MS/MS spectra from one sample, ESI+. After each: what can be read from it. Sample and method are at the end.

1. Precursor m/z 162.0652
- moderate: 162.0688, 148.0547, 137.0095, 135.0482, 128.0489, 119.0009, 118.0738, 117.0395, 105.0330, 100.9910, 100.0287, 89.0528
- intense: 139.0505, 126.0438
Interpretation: Precursor loses 2 H2O to 126.0438. Elutes at 2.2 min.

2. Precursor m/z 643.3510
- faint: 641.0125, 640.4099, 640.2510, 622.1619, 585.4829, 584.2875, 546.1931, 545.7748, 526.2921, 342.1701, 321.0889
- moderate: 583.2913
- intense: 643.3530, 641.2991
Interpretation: Tentative composition C27H56NaO15+. Another ion of the same compound would help confirm this. Much of the strong signal is not assigned to this ion. Elutes at 3.0 min.

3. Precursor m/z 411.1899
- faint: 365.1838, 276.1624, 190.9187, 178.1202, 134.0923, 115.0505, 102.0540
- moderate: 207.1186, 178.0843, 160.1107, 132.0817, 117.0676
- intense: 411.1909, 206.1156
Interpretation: [M+H]+ of C23H26N2O5; a weak lead is Quinaprilat, CC(NC(CCc1ccccc1)C(=O)O)C(=O)N1Cc2ccccc2CC1C(=O)O or something close to it. This scan alone may not settle the call. Elutes at 3.5 min.
Ranked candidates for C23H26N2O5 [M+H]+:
  Quinaprilat, CC(NC(CCc1ccccc1)C(=O)O)C(=O)N1Cc2ccccc2CC1C(=O)O (54%)
  other (46%)
Peak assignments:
  m/z 102.0540 C4H8NO2+
  m/z 365.1838 C22H25N2O3+
  m/z 411.1909 C23H27N2O5+ precursor

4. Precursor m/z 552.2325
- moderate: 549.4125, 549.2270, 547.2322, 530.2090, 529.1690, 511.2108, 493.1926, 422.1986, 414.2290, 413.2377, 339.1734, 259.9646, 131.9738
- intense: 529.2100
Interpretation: Unassigned. Elutes at 4.5 min.

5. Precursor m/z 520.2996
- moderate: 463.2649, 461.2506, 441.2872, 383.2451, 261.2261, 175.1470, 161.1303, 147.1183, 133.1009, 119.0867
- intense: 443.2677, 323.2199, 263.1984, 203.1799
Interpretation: Small ions: 133.1009 C10H13+. Elutes at 5.8 min.

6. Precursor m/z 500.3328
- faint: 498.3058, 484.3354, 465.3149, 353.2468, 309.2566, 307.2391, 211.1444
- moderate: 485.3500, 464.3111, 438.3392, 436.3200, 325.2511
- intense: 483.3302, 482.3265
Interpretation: Precursor loses 2 H2O to 464.3111. Elutes at 6.5 min.

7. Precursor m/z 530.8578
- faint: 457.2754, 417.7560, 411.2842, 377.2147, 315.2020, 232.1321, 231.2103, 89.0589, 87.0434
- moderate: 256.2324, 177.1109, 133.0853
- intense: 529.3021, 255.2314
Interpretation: Small ions: 89.0589 C4H9O2+, 87.0434 C4H7O2+. Elutes at 6.7 min.

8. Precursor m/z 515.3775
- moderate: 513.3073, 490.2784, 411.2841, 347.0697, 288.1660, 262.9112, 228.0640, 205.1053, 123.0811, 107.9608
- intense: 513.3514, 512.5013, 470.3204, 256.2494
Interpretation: Precursor loses C2H7N to 470.3204. Small ions: 123.0811 C8H11O+. Elutes at 9.8 min.

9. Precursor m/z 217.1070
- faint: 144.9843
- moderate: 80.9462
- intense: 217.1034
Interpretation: Likely inorganic or metal-containing ion. This scan alone may not settle the call. Elutes at 10.5 min.

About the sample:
Organism or sample type: Homo sapiens
Acquired on: maXis impact HD
Study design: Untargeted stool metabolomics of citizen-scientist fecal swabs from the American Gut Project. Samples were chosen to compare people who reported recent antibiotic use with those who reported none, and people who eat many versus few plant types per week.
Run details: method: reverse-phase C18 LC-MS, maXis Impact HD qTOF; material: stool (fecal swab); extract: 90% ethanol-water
Dataset: American Gut Phase 1 - Metabolomics
Keywords: human, stool, fecal, metabolome
